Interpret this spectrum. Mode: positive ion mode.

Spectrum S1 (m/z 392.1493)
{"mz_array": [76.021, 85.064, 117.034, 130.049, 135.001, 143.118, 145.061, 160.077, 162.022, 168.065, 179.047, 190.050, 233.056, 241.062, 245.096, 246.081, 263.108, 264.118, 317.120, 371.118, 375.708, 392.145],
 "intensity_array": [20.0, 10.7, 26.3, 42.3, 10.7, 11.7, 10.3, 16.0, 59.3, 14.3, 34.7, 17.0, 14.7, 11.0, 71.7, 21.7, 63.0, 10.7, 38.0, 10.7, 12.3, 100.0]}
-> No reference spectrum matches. No confident formula. Precursor loses C5H7NO3 to 263.108. It comes off at 3.3 min.

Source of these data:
Sample origin: Mus musculus
Instrument: Bruker impact HD (Q-TOF)
Study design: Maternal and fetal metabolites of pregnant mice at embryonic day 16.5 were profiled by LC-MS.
Sample metadata: time: embryonic day 16.5
Dataset: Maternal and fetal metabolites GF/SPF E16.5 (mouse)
Tags: Fetomaternal, Germ-Free, Pregnancy, Microbiome
